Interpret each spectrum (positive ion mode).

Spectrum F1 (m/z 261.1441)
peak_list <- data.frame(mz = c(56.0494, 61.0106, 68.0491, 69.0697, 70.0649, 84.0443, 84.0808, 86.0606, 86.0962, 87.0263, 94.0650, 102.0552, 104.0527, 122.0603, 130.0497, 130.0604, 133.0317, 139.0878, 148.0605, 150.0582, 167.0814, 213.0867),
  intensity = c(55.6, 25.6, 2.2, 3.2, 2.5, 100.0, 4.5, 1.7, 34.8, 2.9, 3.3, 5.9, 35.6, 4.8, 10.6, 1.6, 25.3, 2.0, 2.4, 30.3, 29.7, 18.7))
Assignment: Tentatively gamma-Glutamylleucine, CC(C)CC(NC(=O)CCC(N)C(=O)O)C(=O)O or a related isomer (C11H20N2O5, [M+H]+). This scan alone may not settle the call. The spectrum may be mixed. RT = 9.6 min Energy setting: 50.
Peaks: 213.0867: C9H13N2O4+ (C2H8O lost); 167.0814: C8H11N2O2+ (C3H10O3 lost); 130.0497: C5H8NO3+; 122.0603: C7H8NO+; 102.0552: C4H8NO2+; 86.0962: C5H12N+; 84.0808: C5H10N+; 84.0443: C4H6NO+; 56.0494: C3H6N+

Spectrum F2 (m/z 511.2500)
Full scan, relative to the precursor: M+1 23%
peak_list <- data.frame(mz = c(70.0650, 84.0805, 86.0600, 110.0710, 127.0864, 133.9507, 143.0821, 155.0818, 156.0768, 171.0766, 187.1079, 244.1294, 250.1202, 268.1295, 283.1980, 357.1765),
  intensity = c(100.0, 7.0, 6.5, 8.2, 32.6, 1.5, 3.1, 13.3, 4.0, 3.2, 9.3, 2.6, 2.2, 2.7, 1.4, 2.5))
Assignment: Tentatively CC(NC(=O)C1CCCN1C(=O)CNC(=O)C1CC(O)CN1C(=O)C1CCCN1C(=O)CN)C(=O)O or a related isomer (C22H34N6O8, [M+H]+). RT = 9.6 min Energy setting: 50.
Peaks: 187.1079: C8H15N2O3+; 155.0818: C7H11N2O2+; 127.0864: C6H11N2O+; 110.0710: C5H8N3+; 86.0600: C4H8NO+; 84.0805: C5H10N+; 70.0650: C4H8N+
Ranked candidates for C22H34N6O8 [M+H]+: CC(NC(=O)C1CCCN1C(=O)CNC(=O)C1CC(O)CN1C(=O)C1CCCN1C(=O)CN)C(=O)O (53%); none of these (47%)

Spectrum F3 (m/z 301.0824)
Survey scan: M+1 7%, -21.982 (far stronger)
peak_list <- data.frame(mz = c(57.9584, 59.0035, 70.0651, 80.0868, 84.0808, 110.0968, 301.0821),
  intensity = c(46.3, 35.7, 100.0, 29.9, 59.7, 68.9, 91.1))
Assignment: Likely formula C10H18N2O5S ([M+Na]+, ion C10H18N2NaO5S+). This scan alone may not settle the call. RT = 9.6 min Energy setting: 50.
Peaks: 301.0821: C10H18N2NaO5S+ (precursor); 110.0968: C7H12N+; 84.0808: C5H10N+; 70.0651: C4H8N+
Ranked candidates for C10H18N2O5S [M+Na]+: Met-Glu, CSCCC(N)C(=O)NC(CCC(=O)O)C(=O)O (11%); none of these (89%)

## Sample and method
MS platform: Thermo Orbitrap Exploris 240
Run type: pooled QC
Run details: material: Bacterial cells
Data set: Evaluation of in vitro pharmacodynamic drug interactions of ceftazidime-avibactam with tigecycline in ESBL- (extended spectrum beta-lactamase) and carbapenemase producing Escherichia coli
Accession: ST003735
